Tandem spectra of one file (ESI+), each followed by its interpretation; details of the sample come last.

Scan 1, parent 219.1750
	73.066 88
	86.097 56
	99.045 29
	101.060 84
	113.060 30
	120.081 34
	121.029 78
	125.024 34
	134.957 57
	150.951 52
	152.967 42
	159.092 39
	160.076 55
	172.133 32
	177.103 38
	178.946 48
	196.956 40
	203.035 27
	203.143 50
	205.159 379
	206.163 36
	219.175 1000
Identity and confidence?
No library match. No confident formula. Fragments with one fitting formula: 73.066 C4H9O+. RT = 250 s

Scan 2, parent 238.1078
	57.071 36
	70.066 70 [C4H8N+]
	73.066 68 [C4H9O+]
	83.086 43 [C6H11+]
	101.060 59 [C5H9O2+]
	107.050 40
	120.081 1000 [C8H10N+]
	121.029 42 [C7H5O2+]
	121.085 85
	137.060 81 [C8H9O2+]
	148.076 120 [C9H10NO+ loss of C3H6O3]
	150.092 907 [C9H12NO+ loss of C3H4O3]
	151.095 93
	166.050 51 [C8H8NO3+ loss of C4H8O]
	166.086 143 [C9H12NO2+ loss of C3H4O2]
	179.071 364 [C10H11O3+ loss of C2H5NO]
	180.074 45
	181.123 69
	192.102 589 [C11H14NO2+ loss of CH2O2]
	193.003 42
	193.106 77
	196.097 165 [C10H14NO3+ loss of C2H2O]
What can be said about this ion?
[M+H]+ of C12H15NO4; a weak lead is N-Acetyl-O-methyltyrosine, COc1ccc(CC(NC(C)=O)C(=O)O)cc1 or something close to it. Class: Carboxylic acids and derivatives. (p = 0.57). RT = 259 s.
Structure candidates for C12H15NO4 [M+H]+, most likely first: N-Acetyl-O-methyltyrosine, COc1ccc(CC(NC(C)=O)C(=O)O)cc1, p=0.44 | something else, p=0.56

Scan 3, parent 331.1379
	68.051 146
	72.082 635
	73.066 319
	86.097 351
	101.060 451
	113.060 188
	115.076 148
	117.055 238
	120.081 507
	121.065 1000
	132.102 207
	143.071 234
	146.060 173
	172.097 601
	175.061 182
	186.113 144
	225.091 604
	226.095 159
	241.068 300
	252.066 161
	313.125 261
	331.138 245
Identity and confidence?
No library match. No confident formula. Fragments with one fitting formula: 120.081 C8H10N+, 117.055 C5H9O3+, 115.076 C6H11O2+, 113.060 C6H9O2+, 101.060 C5H9O2+, 86.097 C5H12N+, 73.066 C4H9O+, 72.082 C4H10N+. RT = 259 s

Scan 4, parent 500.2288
	70.066 34 [C4H8N+]
	72.082 110 [C4H10N+]
	73.066 36 [C4H9O+]
	86.097 82 [C5H12N+]
	101.061 38 [C5H9O2+]
	109.029 17 [C6H5O2+]
	121.066 76
	129.056 22 [C6H9O3+]
	181.086 24 [C10H13O3+]
	204.077 28 [C10H10N3O2+]
	217.051 29
	240.087 30 [C9H12N4O4+•]
	263.090 25 [C12H13N3O4+•]
	468.204 24 [C27H26N5O3+ loss of CH4O]
	469.203 18
	500.228 1000 [C28H30N5O4+ (precursor)]
Which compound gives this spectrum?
Best ion formula, uncertain: C28H30N5O4+. (p = 0.53). RT = 260 s.
Structure candidates for C28H29N5O4 [M+H]+, most likely first: COc1ccc(COc2ccc(Nc3ccc4ncc(OCCN(C)C)nc4c3C#N)cc2OC)cc1, p=0.35 | something else, p=0.65

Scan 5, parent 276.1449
	55.055 134 [C4H7+]
	73.066 919 [C4H9O+]
	74.069 196
	81.034 514 [C5H5O+]
	86.061 282 [C4H8NO+]
	86.097 188 [C5H12N+]
	97.066 127 [C6H9O+]
	101.024 253 [C4H5O3+]
	101.061 717 [C5H9O2+]
	105.071 147 [C8H9+]
	111.045 184 [C6H7O2+]
	113.060 204 [C6H9O2+]
	115.076 1000 [C6H11O2+]
	121.065 157
	143.071 433 [C7H11O3+]
	153.091 260 [C9H13O2+]
	173.081 142 [C8H13O4+]
	181.086 607 [C10H13O3+ loss of C2H9NO3]
	216.123 430 [C10H18NO4+ loss of C2H4O2]
	217.048 185
	231.014 549
	259.010 230
Identity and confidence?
Best ion formula, uncertain: C12H22NO6+. This ion alone may not settle the call. (p = 0.57). RT = 261 s

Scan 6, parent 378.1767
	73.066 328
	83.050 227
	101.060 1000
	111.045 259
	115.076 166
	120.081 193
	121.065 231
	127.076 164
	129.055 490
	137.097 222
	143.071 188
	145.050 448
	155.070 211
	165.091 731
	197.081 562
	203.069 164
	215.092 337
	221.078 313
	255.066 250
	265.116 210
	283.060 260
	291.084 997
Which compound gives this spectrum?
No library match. No confident formula. Fragments with one fitting formula: 143.071 C7H11O3+, 137.097 C9H13O+, 129.055 C6H9O3+, 127.076 C7H11O2+, 120.081 C8H10N+, 115.076 C6H11O2+, 111.045 C6H7O2+, 101.060 C5H9O2+, 83.050 C5H7O+, 73.066 C4H9O+. RT = 261 s

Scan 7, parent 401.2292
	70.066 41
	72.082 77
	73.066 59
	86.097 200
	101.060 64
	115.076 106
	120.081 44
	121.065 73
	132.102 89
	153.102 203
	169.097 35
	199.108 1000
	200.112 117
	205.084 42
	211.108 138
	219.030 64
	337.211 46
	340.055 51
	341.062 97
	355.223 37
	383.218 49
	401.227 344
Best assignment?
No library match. Candidate ion formulas, none certain: C19H33N2O7+ 0.53. If right, neutral C19H32N2O7, [M+H]+. Assuming C19H33N2O7+: assigned ions: 383.218 C19H31N2O6+, 337.211 C18H29N2O4+, 219.030 C11H7O5+, 211.108 C10H15N2O3+, 199.108 C9H15N2O3+, 153.102 C8H13N2O+, 132.102 C6H14NO2+, 120.081 C8H10N+, 115.076 C6H11O2+, 101.060 C5H9O2+, 86.097 C5H12N+, 73.066 C4H9O+, 72.082 C4H10N+, 70.066 C4H8N+. RT = 261 s

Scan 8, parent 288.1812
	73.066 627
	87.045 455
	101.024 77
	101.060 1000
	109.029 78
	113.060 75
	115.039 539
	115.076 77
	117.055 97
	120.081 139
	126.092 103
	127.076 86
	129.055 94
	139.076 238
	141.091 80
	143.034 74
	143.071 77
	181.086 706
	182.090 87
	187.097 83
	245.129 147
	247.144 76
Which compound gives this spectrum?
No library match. Candidate ion formulas, none certain: C14H26NO5+ 0.35. Fragments with one fitting formula: 143.071 C7H11O3+, 129.055 C6H9O3+, 127.076 C7H11O2+, 126.092 C7H12NO+, 117.055 C5H9O3+, 115.076 C6H11O2+, 115.039 C5H7O3+, 113.060 C6H9O2+, 101.060 C5H9O2+, 101.024 C4H5O3+, 87.045 C4H7O2+, 73.066 C4H9O+. RT = 262 s

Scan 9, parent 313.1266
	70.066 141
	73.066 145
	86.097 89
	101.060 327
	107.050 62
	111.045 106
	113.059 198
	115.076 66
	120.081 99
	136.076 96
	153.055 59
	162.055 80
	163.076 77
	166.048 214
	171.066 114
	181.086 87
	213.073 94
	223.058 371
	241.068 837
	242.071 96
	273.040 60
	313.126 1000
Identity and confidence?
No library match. No confident formula. Precursor loses C5H8O4 to 181.086. Fragments with one fitting formula: 120.081 C8H10N+, 115.076 C6H11O2+, 111.045 C6H7O2+, 107.050 C7H7O+, 101.060 C5H9O2+, 86.097 C5H12N+, 73.066 C4H9O+, 70.066 C4H8N+. RT = 262 s

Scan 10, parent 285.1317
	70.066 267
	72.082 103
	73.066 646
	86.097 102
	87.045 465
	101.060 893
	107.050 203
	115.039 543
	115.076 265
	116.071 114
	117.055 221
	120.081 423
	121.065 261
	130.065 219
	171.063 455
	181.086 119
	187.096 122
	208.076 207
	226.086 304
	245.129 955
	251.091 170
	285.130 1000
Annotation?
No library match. No confident formula. Fragments with one fitting formula: 130.065 C9H8N+, 120.081 C8H10N+, 117.055 C5H9O3+, 116.071 C5H10NO2+, 115.039 C5H7O3+, 107.050 C7H7O+, 101.060 C5H9O2+, 87.045 C4H7O2+, 86.097 C5H12N+, 73.066 C4H9O+, 72.082 C4H10N+, 70.066 C4H8N+. RT = 262 s

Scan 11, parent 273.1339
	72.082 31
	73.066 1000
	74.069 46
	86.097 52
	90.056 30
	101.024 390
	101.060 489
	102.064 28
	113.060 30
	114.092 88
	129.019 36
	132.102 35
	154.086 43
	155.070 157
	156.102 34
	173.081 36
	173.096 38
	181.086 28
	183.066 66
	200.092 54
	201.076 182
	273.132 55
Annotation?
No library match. Candidate ion formulas, none certain: C13H21O6+ 0.44. Fragments with one fitting formula: 114.092 C6H12NO+, 101.060 C5H9O2+, 101.024 C4H5O3+, 86.097 C5H12N+, 73.066 C4H9O+. RT = 263 s

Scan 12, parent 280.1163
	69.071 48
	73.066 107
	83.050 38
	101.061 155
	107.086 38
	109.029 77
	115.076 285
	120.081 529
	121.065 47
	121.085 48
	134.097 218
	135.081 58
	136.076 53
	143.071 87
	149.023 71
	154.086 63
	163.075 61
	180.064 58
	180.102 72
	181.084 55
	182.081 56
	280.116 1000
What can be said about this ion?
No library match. Candidate ion formulas, none certain: C14H18NO5+ 0.26. Fragments with one fitting formula: 143.071 C7H11O3+, 134.097 C9H12N+, 120.081 C8H10N+, 115.076 C6H11O2+, 109.029 C6H5O2+, 107.086 C8H11+, 101.061 C5H9O2+, 83.050 C5H7O+, 73.066 C4H9O+, 69.071 C5H9+. RT = 263 s

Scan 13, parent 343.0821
	73.066 31
	86.061 25
	86.097 89
	101.061 64
	115.076 33
	121.065 31
	127.076 28
	151.039 26
	163.076 31
	181.086 43
	181.134 79
	209.130 26
	217.050 54 [C12H9O4+]
	231.066 24
	259.060 1000 [C14H11O5+ loss of C4H4O2]
	260.064 159
	285.039 41 [C15H9O6+ loss of C3H6O]
	301.071 76 [C16H13O6+ loss of C2H2O]
	303.050 43 [C15H11O7+ loss of C3H4]
	325.070 66 [C18H13O6+ loss of H2O]
	341.121 29
	343.082 127 [C18H15O7+ (precursor)]
Best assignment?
Best ion formula, uncertain: C18H15O7+. (p = 0.62). RT = 263 s.
Structure candidates for C18H14O7 [M+H]+, most likely first: CC(=O)c1c(Cc2cc(O)cc(=O)o2)cc2cc(O)cc(O)c2c1O, p=0.17 | CC(=O)Cc1cc(=O)c2c(Cc3cc(O)cc(=O)o3)cc(O)cc2o1 (in silico), p=0.03 | something else, p=0.80

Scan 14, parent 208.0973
	73.066 41 [C4H9O+]
	90.056 1000 [C3H8NO2+]
	91.055 752 [C7H7+]
	92.058 61
	107.050 68 [C7H7O+]
	115.965 35
	120.081 319 [C8H10N+ loss of C3H4O3]
	121.085 31
	153.139 34
	162.091 97 [C10H12NO+ loss of CH2O2]
	163.039 21
	163.124 26
	165.066 77
	166.086 129 [C9H12NO2+ loss of C2H2O]
	181.134 88
	191.119 24
	208.096 22 [C11H14NO3+ (precursor)]
What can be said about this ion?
Best ion formula, uncertain: C11H14NO3+. (p = 0.65). RT = 264 s.
Structure candidates for C11H13NO3 [M+H]+, most likely first: phenylacetylalanine, CC(NC(=O)Cc1ccccc1)C(=O)O, p=0.10 | something else, p=0.90

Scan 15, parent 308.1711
	73.066 1000 [C4H9O+]
	74.069 42
	87.045 130 [C4H7O2+]
	101.024 285 [C4H5O3+]
	101.060 804 [C5H9O2+]
	115.076 56 [C6H11O2+]
	121.065 76
	129.019 119 [C5H5O4+]
	129.055 58 [C6H9O3+]
	143.070 74 [C7H11O3+]
	147.029 40 [C5H7O5+]
	155.070 125 [C8H11O3+]
	163.076 51 [C10H11O2+]
	173.081 88 [C8H13O4+]
	181.086 57 [C10H13O3+]
	183.066 147
	193.050 104
	201.076 561
	202.079 57
	219.065 210
	273.133 823 [C13H21O6+ loss of H2O + NH3]
	274.136 153
Annotation?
Best ion formula, uncertain: C13H26NO7+. (p = 0.65). RT = 264 s

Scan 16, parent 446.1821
	86.097 324 [C5H12N+]
	100.113 506 [C6H14N+]
	101.061 480 [C5H9O2+]
	115.076 297 [C6H11O2+]
	121.065 289
	163.075 507 [C10H11O2+]
	170.045 355 [C7H8NO4+]
	181.085 325
	217.050 404 [C12H9O4+]
	227.107 401 [C15H15O2+]
	236.013 288
	243.101 280 [C15H15O3+]
	253.087 327 [C16H13O3+]
	254.023 362
	255.101 663 [C16H15O3+]
	348.124 428 [C21H18NO4+ loss of C2H10O4]
	350.139 461 [C21H20NO4+ loss of C2H8O4]
	353.066 1000
	368.150 704 [C21H22NO5+ loss of C2H6O3]
	378.133 689 [C22H20NO5+ loss of CH8O3]
	380.149 370 [C22H22NO5+ loss of CH6O3]
	396.145 551 [C22H22NO6+ loss of CH6O2]
What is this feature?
Ion C23H28NO8+, likely [M+H]+ of C23H27NO8; structure open. This scan alone may not settle the call. (p = 0.74). RT = 265 s

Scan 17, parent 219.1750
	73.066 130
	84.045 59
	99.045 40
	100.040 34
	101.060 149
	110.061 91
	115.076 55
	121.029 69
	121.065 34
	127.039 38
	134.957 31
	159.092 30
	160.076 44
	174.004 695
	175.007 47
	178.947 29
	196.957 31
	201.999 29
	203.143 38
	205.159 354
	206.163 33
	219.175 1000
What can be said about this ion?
Best ion formula, uncertain: C15H23O+. This scan alone may not settle the call. RT = 265 s

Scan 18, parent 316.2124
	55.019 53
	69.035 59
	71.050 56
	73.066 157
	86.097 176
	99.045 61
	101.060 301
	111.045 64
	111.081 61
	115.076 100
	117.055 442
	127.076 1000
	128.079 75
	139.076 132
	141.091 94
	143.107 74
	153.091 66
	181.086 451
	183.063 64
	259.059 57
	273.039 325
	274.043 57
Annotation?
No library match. Candidate ion formulas, none certain: C16H30NO5+ 0.42. Fragments with one fitting formula: 127.076 C7H11O2+, 117.055 C5H9O3+, 115.076 C6H11O2+, 111.081 C7H11O+, 111.045 C6H7O2+, 101.060 C5H9O2+, 99.045 C5H7O2+, 86.097 C5H12N+, 73.066 C4H9O+, 71.050 C4H7O+, 55.019 C3H3O+. RT = 265 s

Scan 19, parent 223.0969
	62.020 53
	83.050 35
	105.070 23
	107.086 40
	109.029 84 [C6H5O2+]
	115.076 32
	129.066 24
	135.081 254
	136.084 28
	137.060 22
	139.076 380 [C8H11O2+ loss of C4H4O2]
	140.079 33
	155.975 29
	156.983 28
	163.075 141 [C10H11O2+ loss of C2H4O2]
	177.957 30
	180.102 79
	181.086 1000 [C10H13O3+ loss of C2H2O]
	182.090 115
	197.129 30
	200.973 41
Best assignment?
Ion C12H15O4+, likely [M+H]+ of C12H14O4; structure open. (p = 0.77). RT = 266 s

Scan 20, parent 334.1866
	73.066 181 [C4H9O+]
	101.060 335 [C5H9O2+]
	111.045 78 [C6H7O2+]
	113.060 73 [C6H9O2+]
	115.076 116 [C6H11O2+]
	116.071 114 [C5H10NO2+]
	117.055 279 [C5H9O3+]
	120.081 91 [C8H10N+]
	127.076 1000 [C7H11O2+]
	128.079 75
	129.055 129 [C6H9O3+]
	141.091 99 [C8H13O2+]
	145.086 177 [C7H13O3+]
	173.081 234 [C8H13O4+]
	184.097 125 [C9H14NO3+]
	201.112 97 [C10H17O4+]
	202.108 616 [C9H16NO4+]
	203.111 70
	205.014 74
	256.154 83 [C13H22NO4+ loss of C2H6O3]
	274.165 500 [C13H24NO5+ loss of C2H4O2]
	275.169 103
Annotation?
Best ion formula, uncertain: C15H28NO7+. (p = 0.56). RT = 266 s

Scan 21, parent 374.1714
	70.066 26
	72.082 29
	73.066 44 [C4H9O+]
	86.097 54 [C5H12N+]
	100.113 24
	101.060 85 [C5H9O2+]
	107.050 34
	115.076 55 [C6H11O2+]
	116.071 23
	117.055 24
	120.081 64 [C8H10N+]
	121.065 61
	125.024 28
	127.039 30
	163.076 57 [C10H11O2+]
	170.060 1000 [C11H8NO+]
	171.064 128
	181.086 30
	215.082 74 [C12H11N2O2+]
	261.124 46 [C14H17N2O3+]
	331.045 186
	332.047 40
Which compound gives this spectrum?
Best ion formula, uncertain: C19H24N3O5+. This scan alone may not settle the call. (p = 0.75). RT = 267 s

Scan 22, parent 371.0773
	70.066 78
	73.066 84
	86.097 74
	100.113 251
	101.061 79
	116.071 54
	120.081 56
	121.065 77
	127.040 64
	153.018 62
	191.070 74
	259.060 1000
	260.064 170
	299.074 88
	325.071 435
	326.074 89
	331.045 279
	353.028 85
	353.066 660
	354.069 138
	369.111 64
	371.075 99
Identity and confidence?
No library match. Candidate ion formulas, none certain: C16H15F3N2O3P+ 0.69. If right, neutral C16H14F3N2O3P, [M+H]+. Assuming C16H15F3N2O3P+: fragment formulas: 331.045 C13H11F3N2O3P+, 86.097 C5H12N+, 70.066 C4H8N+. RT = 267 s

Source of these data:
Species: Fusarium fujikuroi
Acquired on: Q Exactive
Material: culture extract
Medium: low-nitrogen ICI medium (6 mM NH4NO3)
Treatment: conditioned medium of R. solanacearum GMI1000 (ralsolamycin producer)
Data set: Fusarium
